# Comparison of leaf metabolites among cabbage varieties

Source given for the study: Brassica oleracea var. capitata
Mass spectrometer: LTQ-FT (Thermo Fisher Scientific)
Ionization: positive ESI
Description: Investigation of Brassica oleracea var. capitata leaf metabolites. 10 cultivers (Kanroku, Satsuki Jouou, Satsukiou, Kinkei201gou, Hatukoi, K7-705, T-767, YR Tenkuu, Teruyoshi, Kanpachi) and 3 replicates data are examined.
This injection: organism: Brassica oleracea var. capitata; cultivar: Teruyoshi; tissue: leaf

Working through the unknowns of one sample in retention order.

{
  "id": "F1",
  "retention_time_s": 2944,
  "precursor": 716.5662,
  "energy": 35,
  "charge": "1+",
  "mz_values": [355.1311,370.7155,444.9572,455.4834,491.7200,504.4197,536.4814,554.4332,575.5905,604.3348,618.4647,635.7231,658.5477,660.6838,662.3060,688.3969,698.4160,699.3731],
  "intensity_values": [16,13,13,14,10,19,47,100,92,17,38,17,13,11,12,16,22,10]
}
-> Best ion formula, uncertain: C40H78NO9+. A better scan would help confirm this. Some main peaks are unassigned, so the spectrum may be mixed.

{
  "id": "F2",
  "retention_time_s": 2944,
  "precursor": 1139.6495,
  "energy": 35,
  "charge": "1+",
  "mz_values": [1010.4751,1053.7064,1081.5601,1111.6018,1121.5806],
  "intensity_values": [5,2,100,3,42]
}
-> Best ion formula, uncertain: C60H92KN8O11+. Another ion of the same compound would help confirm this. Some main peaks are unassigned, so the spectrum may be mixed.

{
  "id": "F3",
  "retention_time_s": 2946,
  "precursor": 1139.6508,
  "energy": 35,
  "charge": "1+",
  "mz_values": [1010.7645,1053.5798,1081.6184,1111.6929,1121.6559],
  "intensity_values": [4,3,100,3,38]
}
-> Best ion formula, uncertain: C60H92KN8O11+. Another ion of the same compound would help confirm this.

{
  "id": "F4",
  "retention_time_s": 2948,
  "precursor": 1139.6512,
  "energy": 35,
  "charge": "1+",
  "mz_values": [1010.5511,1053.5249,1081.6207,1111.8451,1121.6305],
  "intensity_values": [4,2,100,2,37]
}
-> Best ion formula, uncertain: C60H92KN8O11+. Another ion of the same compound would help confirm this.

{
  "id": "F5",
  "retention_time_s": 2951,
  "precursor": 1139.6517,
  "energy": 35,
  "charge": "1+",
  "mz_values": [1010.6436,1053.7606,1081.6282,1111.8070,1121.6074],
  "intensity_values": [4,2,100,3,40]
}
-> Best ion formula, uncertain: C60H92KN8O11+. Another ion of the same compound would help confirm this.

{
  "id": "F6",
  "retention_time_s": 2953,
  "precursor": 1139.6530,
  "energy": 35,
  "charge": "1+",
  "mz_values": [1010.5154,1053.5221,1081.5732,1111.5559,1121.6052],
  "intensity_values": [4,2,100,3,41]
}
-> [M+K]+ of C60H92N8O11; probably Aureobasidin A, CCC(C)C1NC(=O)C2CCCN2C(=O)C(Cc2ccccc2)N(C)C(=O)C(Cc2ccccc2)NC(=O)C(C(C)C)N(C)C(=O)C(C(C)CC)OC(=O)C(C(C)(C)O)N(C)C(=O)C(CC(C)C)NC(=O)C(C(C)C)N(C)C1=O or a near isomer. Another ion of the same compound would help confirm this. (p = 0.77).
Peak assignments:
  1081.5732: C56H82KN8O11+ (C4H10 lost)

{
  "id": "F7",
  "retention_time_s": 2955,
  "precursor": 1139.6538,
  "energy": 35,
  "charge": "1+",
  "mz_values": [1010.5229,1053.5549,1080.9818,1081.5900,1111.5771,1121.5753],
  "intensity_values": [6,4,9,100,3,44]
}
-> [M+K]+ of C60H92N8O11; probably Aureobasidin A, CCC(C)C1NC(=O)C2CCCN2C(=O)C(Cc2ccccc2)N(C)C(=O)C(Cc2ccccc2)NC(=O)C(C(C)C)N(C)C(=O)C(C(C)CC)OC(=O)C(C(C)(C)O)N(C)C(=O)C(CC(C)C)NC(=O)C(C(C)C)N(C)C1=O or a near isomer. Another ion of the same compound would help confirm this. (p = 0.76).
Peak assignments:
  1010.5229: C54H77KN5O11+
  1081.5900: C58H86KN6O11+ (C2H6N2 lost)

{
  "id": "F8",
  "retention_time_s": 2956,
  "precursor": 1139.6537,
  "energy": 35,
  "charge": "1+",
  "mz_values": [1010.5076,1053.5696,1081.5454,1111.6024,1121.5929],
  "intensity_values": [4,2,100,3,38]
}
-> Best ion formula, uncertain: C60H92KN8O11+. Another ion of the same compound would help confirm this. Some main peaks are unassigned, so the spectrum may be mixed.

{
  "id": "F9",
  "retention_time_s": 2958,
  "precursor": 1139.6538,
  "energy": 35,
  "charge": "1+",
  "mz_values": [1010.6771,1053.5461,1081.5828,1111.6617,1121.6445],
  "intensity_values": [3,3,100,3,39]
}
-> [M+K]+ of C60H92N8O11; probably Aureobasidin A, CCC(C)C1NC(=O)C2CCCN2C(=O)C(Cc2ccccc2)N(C)C(=O)C(Cc2ccccc2)NC(=O)C(C(C)C)N(C)C(=O)C(C(C)CC)OC(=O)C(C(C)(C)O)N(C)C(=O)C(CC(C)C)NC(=O)C(C(C)C)N(C)C1=O or a near isomer. Another ion of the same compound would help confirm this. (p = 0.76).
Peak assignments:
  1121.6445: C60H90KN8O10+ (H2O lost)

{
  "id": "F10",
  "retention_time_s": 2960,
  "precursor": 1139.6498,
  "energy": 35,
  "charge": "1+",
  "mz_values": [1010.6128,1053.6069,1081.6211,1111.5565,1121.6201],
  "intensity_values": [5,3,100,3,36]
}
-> Best ion formula, uncertain: C60H92KN8O11+. Another ion of the same compound would help confirm this.

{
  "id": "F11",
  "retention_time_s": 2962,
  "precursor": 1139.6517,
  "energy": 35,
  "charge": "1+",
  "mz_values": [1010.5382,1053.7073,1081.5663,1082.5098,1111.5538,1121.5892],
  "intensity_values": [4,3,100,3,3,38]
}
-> [M+K]+ of C60H92N8O11; a weak lead is Aureobasidin A, CCC(C)C1NC(=O)C2CCCN2C(=O)C(Cc2ccccc2)N(C)C(=O)C(Cc2ccccc2)NC(=O)C(C(C)C)N(C)C(=O)C(C(C)CC)OC(=O)C(C(C)(C)O)N(C)C(=O)C(CC(C)C)NC(=O)C(C(C)C)N(C)C1=O or something close to it. Another ion of the same compound would help confirm this. (p = 0.51).
Peak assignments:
  1081.5663: C56H82KN8O11+ (C4H10 lost)

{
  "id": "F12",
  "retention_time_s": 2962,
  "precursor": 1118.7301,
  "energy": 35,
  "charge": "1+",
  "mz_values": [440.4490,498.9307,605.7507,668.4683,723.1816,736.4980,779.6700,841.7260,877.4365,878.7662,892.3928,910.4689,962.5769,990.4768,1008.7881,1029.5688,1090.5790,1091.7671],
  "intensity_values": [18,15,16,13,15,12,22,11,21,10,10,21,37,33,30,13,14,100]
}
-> Best ion formula, uncertain: C60H96N9O11+. Another ion of the same compound would help confirm this. Some main peaks are unassigned, so the spectrum may be mixed.

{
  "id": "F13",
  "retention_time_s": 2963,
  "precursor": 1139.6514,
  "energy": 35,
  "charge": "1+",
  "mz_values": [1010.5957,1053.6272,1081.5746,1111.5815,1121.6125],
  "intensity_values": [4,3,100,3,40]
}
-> [M+K]+ of C60H92N8O11; probably Aureobasidin A, CCC(C)C1NC(=O)C2CCCN2C(=O)C(Cc2ccccc2)N(C)C(=O)C(Cc2ccccc2)NC(=O)C(C(C)C)N(C)C(=O)C(C(C)CC)OC(=O)C(C(C)(C)O)N(C)C(=O)C(CC(C)C)NC(=O)C(C(C)C)N(C)C1=O or a near isomer. Another ion of the same compound would help confirm this. (p = 0.75).
Peak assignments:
  1081.5746: C56H82KN8O11+ (C4H10 lost)

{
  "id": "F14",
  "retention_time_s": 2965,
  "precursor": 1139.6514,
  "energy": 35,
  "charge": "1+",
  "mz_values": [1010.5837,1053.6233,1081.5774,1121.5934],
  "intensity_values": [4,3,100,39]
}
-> [M+K]+ of C60H92N8O11; probably Aureobasidin A, CCC(C)C1NC(=O)C2CCCN2C(=O)C(Cc2ccccc2)N(C)C(=O)C(Cc2ccccc2)NC(=O)C(C(C)C)N(C)C(=O)C(C(C)CC)OC(=O)C(C(C)(C)O)N(C)C(=O)C(CC(C)C)NC(=O)C(C(C)C)N(C)C1=O or a near isomer. Another ion of the same compound would help confirm this. (p = 0.78).
Peak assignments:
  1081.5774: C56H82KN8O11+ (C4H10 lost)

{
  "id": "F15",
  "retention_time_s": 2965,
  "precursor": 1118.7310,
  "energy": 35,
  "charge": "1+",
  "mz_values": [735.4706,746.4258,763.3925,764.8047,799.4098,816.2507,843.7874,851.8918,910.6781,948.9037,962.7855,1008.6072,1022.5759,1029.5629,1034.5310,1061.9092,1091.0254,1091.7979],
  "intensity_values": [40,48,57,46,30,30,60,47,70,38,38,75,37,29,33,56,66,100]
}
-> Best ion formula, uncertain: C60H96N9O11+. Another ion of the same compound would help confirm this. Some main peaks are unassigned, so the spectrum may be mixed.

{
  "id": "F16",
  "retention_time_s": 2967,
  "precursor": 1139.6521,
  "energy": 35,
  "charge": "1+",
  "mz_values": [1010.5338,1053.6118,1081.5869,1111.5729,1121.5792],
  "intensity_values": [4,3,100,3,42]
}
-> [M+K]+ of C60H92N8O11; probably Aureobasidin A, CCC(C)C1NC(=O)C2CCCN2C(=O)C(Cc2ccccc2)N(C)C(=O)C(Cc2ccccc2)NC(=O)C(C(C)C)N(C)C(=O)C(C(C)CC)OC(=O)C(C(C)(C)O)N(C)C(=O)C(CC(C)C)NC(=O)C(C(C)C)N(C)C1=O or a near isomer. Another ion of the same compound would help confirm this. (p = 0.79)

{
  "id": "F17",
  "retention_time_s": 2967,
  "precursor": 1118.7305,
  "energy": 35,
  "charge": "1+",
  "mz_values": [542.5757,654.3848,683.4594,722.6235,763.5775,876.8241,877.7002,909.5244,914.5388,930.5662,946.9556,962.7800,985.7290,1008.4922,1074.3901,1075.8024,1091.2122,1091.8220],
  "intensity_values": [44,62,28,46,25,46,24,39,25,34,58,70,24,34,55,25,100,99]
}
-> Best ion formula, uncertain: C60H96N9O11+. Another ion of the same compound would help confirm this. Some main peaks are unassigned, so the spectrum may be mixed.

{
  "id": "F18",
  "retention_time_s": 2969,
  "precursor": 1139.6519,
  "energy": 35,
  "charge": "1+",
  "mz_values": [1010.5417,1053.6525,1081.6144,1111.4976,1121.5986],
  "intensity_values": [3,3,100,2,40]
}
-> [M+K]+ of C60H92N8O11; a weak lead is Aureobasidin A, CCC(C)C1NC(=O)C2CCCN2C(=O)C(Cc2ccccc2)N(C)C(=O)C(Cc2ccccc2)NC(=O)C(C(C)C)N(C)C(=O)C(C(C)CC)OC(=O)C(C(C)(C)O)N(C)C(=O)C(CC(C)C)NC(=O)C(C(C)C)N(C)C1=O or something close to it. Another ion of the same compound would help confirm this. (p = 0.51)

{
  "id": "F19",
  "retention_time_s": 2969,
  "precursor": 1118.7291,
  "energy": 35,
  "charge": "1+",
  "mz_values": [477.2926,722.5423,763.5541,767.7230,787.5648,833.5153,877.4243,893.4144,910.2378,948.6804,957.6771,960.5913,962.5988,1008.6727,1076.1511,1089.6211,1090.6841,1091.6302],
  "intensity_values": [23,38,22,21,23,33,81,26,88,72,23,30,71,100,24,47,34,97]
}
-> [M+NH4]+ of C60H92N8O11; a weak lead is Aureobasidin A, CCC(C)C1NC(=O)C2CCCN2C(=O)C(Cc2ccccc2)N(C)C(=O)C(Cc2ccccc2)NC(=O)C(C(C)C)N(C)C(=O)C(C(C)CC)OC(=O)C(C(C)(C)O)N(C)C(=O)C(CC(C)C)NC(=O)C(C(C)C)N(C)C1=O or something close to it. Another ion of the same compound would help confirm this. (p = 0.51).
Peak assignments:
  1090.6841: C58H92N9O11+ (C2H4 lost)

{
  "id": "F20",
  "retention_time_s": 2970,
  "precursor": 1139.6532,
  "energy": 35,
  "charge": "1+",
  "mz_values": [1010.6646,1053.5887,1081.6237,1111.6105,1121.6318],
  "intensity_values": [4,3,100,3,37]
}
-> Best ion formula, uncertain: C60H92KN8O11+. Another ion of the same compound would help confirm this.

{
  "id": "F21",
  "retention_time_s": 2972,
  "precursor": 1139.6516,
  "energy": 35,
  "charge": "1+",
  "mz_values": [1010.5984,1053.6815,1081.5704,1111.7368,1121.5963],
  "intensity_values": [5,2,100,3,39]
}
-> [M+K]+ of C60H92N8O11; a weak lead is Aureobasidin A, CCC(C)C1NC(=O)C2CCCN2C(=O)C(Cc2ccccc2)N(C)C(=O)C(Cc2ccccc2)NC(=O)C(C(C)C)N(C)C(=O)C(C(C)CC)OC(=O)C(C(C)(C)O)N(C)C(=O)C(CC(C)C)NC(=O)C(C(C)C)N(C)C1=O or something close to it. Another ion of the same compound would help confirm this. (p = 0.52).
Peak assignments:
  1081.5704: C56H82KN8O11+ (C4H10 lost)

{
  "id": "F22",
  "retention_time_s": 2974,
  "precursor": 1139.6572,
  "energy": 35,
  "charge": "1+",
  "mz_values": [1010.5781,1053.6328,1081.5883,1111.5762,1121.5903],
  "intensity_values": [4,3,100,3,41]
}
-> [M+K]+ of C60H92N8O11; probably Aureobasidin A, CCC(C)C1NC(=O)C2CCCN2C(=O)C(Cc2ccccc2)N(C)C(=O)C(Cc2ccccc2)NC(=O)C(C(C)C)N(C)C(=O)C(C(C)CC)OC(=O)C(C(C)(C)O)N(C)C(=O)C(CC(C)C)NC(=O)C(C(C)C)N(C)C1=O or a near isomer. Another ion of the same compound would help confirm this. (p = 0.75)

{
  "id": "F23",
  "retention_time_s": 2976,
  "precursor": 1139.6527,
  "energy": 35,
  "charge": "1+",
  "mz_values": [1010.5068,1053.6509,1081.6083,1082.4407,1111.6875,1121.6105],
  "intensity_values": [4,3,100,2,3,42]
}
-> [M+K]+ of C60H92N8O11; a weak lead is Aureobasidin A, CCC(C)C1NC(=O)C2CCCN2C(=O)C(Cc2ccccc2)N(C)C(=O)C(Cc2ccccc2)NC(=O)C(C(C)C)N(C)C(=O)C(C(C)CC)OC(=O)C(C(C)(C)O)N(C)C(=O)C(CC(C)C)NC(=O)C(C(C)C)N(C)C1=O or something close to it. Another ion of the same compound would help confirm this. (p = 0.51).
Peak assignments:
  1010.5068: C52H73KN7O11+

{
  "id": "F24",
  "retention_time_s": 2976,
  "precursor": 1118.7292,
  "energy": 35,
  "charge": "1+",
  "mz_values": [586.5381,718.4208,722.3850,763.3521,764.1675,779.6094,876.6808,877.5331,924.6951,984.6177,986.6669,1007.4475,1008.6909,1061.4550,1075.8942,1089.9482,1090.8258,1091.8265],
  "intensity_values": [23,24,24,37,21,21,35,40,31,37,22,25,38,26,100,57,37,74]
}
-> Best ion formula, uncertain: C60H96N9O11+. Another ion of the same compound would help confirm this. Some main peaks are unassigned, so the spectrum may be mixed.

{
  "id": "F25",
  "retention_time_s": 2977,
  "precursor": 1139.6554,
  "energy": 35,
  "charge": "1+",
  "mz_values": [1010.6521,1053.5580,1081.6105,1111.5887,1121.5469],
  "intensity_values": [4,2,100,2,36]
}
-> [M+K]+ of C60H92N8O11; probably Aureobasidin A, CCC(C)C1NC(=O)C2CCCN2C(=O)C(Cc2ccccc2)N(C)C(=O)C(Cc2ccccc2)NC(=O)C(C(C)C)N(C)C(=O)C(C(C)CC)OC(=O)C(C(C)(C)O)N(C)C(=O)C(CC(C)C)NC(=O)C(C(C)C)N(C)C1=O or a near isomer. Another ion of the same compound would help confirm this. (p = 0.78).
Peak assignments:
  1081.6105: C57H86KN8O10+ (C3H6O lost)
